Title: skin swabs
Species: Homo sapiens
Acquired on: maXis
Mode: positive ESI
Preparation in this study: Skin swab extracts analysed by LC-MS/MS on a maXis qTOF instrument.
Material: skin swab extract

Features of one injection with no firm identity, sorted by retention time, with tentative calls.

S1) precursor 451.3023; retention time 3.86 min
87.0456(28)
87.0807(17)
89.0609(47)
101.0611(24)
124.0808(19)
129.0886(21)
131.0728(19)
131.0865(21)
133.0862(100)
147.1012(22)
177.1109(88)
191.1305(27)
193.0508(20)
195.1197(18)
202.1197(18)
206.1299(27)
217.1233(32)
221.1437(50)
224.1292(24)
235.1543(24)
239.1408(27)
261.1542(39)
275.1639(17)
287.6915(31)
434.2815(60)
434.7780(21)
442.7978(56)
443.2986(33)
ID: By mass alone: 89.0609 C4H9O2+, 87.0456 C4H7O2+. Often a marker: 89.0609 (polyethylene glycol unit); isomers are possible.

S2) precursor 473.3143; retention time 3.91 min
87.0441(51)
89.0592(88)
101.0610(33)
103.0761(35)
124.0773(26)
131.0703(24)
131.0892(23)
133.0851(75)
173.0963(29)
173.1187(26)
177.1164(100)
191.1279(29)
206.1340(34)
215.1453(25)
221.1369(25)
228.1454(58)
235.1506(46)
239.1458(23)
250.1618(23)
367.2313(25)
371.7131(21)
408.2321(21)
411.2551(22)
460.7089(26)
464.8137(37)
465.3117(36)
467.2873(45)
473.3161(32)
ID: By mass alone: 124.0773 C7H10NO+, 89.0592 C4H9O2+, 87.0441 C4H7O2+. Often a marker: 89.0592 (polyethylene glycol unit); isomers are possible.

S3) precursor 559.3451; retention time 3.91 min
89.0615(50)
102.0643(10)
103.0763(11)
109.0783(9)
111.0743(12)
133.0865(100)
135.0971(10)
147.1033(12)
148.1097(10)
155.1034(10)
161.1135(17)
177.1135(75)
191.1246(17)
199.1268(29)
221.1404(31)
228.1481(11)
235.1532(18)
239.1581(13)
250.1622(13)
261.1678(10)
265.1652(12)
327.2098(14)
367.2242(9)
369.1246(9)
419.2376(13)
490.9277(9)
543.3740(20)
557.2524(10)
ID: By mass alone: 102.0643 C3H8N3O+, 89.0615 C4H9O2+. Often a marker: 89.0615 (polyethylene glycol unit); isomers are possible.

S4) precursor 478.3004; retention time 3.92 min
87.0436(20) [C4H7O2+]
89.0592(83) [C4H9O2+]
102.0679(40)
103.0735(17)
117.0925(11) [C6H13O2+]
124.0806(19)
129.0918(15) [C7H13O2+]
131.0894(11)
133.0856(100) [C6H13O3+]
153.1023(20)
160.1074(14)
162.1080(26)
168.1051(20)
173.1172(19) [C9H17O3+]
175.1143(26)
177.1116(79) [C8H17O4+]
184.1202(11)
190.1178(15)
191.1284(29) [C9H19O4+]
193.0480(11) [C10H9O4+]
195.1172(10) [C15H15+]
206.1332(12)
213.1379(11)
220.1506(13)
221.1375(30) [C10H21O5+]
228.1464(27)
235.1543(23) [C11H23O5+]
250.1601(16) [C18H20N+]
ID: Tentative composition C23H44NO9+. The call may need more than this one scan.

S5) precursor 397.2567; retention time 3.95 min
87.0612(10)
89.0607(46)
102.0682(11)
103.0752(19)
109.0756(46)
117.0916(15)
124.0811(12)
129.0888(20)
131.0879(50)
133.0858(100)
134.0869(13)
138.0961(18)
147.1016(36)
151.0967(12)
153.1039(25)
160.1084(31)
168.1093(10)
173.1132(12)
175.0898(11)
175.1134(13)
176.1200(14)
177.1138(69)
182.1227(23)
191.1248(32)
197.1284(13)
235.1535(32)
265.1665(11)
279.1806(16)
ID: By mass alone: 153.1039 C8H13N2O+, 89.0607 C4H9O2+. Often a marker: 89.0607 (polyethylene glycol unit); isomers are possible.

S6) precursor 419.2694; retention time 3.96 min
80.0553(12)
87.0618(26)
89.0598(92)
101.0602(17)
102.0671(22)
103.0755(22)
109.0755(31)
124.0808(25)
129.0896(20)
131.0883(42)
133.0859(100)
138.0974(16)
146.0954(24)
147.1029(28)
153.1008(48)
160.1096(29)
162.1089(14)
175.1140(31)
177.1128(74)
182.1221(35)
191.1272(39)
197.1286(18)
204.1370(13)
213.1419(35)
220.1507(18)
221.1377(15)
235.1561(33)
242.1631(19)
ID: By mass alone: 89.0598 C4H9O2+. Often a marker: 89.0598 (polyethylene glycol unit); isomers are possible.

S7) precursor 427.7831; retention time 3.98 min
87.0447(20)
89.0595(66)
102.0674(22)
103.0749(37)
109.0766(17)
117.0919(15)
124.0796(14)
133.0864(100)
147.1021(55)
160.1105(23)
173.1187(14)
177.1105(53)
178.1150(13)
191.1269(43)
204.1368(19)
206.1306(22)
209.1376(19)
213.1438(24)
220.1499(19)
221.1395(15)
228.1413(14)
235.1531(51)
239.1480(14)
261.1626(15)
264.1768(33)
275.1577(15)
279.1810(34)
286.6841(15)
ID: By mass alone: 109.0766 C6H9N2+, 89.0595 C4H9O2+, 87.0447 C4H7O2+. Often a marker: 89.0595 (polyethylene glycol unit); isomers are possible.

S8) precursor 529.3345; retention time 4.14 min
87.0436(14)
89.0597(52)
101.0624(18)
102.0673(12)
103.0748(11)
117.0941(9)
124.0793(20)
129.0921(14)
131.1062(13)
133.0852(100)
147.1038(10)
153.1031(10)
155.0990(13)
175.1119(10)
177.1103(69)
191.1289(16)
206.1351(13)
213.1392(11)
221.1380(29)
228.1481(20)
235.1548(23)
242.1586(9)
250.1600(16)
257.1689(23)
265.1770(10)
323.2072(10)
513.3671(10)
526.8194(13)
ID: By mass alone: 89.0597 C4H9O2+, 87.0436 C4H7O2+. Often a marker: 89.0597 (polyethylene glycol unit); isomers are possible.

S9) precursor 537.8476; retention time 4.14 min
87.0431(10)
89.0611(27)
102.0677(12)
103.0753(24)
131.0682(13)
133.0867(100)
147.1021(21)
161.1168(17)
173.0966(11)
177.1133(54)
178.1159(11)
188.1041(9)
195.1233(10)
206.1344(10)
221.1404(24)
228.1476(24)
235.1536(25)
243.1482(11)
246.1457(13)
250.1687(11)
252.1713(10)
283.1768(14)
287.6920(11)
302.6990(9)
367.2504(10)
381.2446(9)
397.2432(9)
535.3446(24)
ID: By mass alone: 89.0611 C4H9O2+, 87.0431 C4H7O2+. Often a marker: 89.0611 (polyethylene glycol unit); isomers are possible.

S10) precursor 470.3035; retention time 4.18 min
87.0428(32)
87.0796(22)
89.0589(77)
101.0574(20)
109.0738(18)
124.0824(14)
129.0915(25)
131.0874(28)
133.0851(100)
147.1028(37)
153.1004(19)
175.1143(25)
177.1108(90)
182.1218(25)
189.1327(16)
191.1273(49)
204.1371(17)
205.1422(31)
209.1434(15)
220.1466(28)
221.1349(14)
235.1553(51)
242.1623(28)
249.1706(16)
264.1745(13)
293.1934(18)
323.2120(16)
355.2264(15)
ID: By mass alone: 89.0589 C4H9O2+, 87.0428 C4H7O2+. Often a marker: 89.0589 (polyethylene glycol unit); isomers are possible.

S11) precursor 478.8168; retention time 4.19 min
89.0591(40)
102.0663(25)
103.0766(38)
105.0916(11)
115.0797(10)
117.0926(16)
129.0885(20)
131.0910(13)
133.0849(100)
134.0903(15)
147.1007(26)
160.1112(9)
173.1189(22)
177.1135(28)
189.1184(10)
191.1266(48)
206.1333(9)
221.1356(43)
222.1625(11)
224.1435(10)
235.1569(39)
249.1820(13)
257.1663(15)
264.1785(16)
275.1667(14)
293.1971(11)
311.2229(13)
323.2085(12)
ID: By mass alone: 117.0926 C6H13O2+, 105.0916 C5H13O2+, 89.0591 C4H9O2+. Often a marker: 89.0591 (polyethylene glycol unit); isomers are possible.

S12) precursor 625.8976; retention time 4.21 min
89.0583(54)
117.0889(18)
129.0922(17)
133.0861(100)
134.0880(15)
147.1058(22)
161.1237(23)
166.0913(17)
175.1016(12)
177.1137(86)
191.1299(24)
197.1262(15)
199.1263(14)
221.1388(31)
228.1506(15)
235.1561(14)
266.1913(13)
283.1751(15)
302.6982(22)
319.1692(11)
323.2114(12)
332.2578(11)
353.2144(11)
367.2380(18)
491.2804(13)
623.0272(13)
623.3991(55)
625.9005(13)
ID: By mass alone: 89.0583 C4H9O2+. Often a marker: 89.0583 (polyethylene glycol unit); isomers are possible.

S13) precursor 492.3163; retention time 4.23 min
87.0443(22) [C4H7O2+]
87.0654(12)
89.0594(100) [C4H9O2+]
103.0741(15) [C5H11O2+]
109.0744(12)
116.0834(14)
117.0922(14) [C6H13O2+]
124.0802(31)
133.0856(97) [C6H13O3+]
134.0873(12)
147.1019(16) [C7H15O3+]
153.1027(12)
160.1092(24)
168.1050(13)
169.1142(10)
175.1120(16) [C12H15O+]
177.1120(64) [C8H17O4+]
182.1199(10)
184.1228(9)
191.1264(17) [C9H19O4+]
195.1050(11)
220.1512(21)
223.1550(13) [C10H23O5+]
235.1523(31) [C11H23O5+]
249.1687(11) [C12H25O5+]
257.1628(10)
264.1734(12) [C19H22N+]
279.1810(13) [C13H27O6+]
ID: Tentative composition C24H46NO9+.

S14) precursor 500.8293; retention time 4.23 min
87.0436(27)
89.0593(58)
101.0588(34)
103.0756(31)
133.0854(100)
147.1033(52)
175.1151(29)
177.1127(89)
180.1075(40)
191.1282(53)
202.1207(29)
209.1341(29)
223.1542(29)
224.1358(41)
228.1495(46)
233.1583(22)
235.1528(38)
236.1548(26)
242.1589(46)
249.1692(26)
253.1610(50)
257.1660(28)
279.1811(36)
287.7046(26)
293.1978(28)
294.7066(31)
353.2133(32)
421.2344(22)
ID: By mass alone: 89.0593 C4H9O2+, 87.0436 C4H7O2+. Often a marker: 89.0593 (polyethylene glycol unit); isomers are possible.

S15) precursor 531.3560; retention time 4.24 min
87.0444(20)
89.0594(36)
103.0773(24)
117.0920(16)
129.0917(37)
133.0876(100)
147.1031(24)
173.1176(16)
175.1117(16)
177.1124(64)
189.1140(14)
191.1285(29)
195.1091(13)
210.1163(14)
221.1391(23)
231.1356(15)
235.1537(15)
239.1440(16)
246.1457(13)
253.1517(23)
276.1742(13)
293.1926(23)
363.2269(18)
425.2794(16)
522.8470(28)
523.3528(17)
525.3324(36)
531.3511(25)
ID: By mass alone: 89.0594 C4H9O2+, 87.0444 C4H7O2+. Often a marker: 89.0594 (polyethylene glycol unit); isomers are possible.
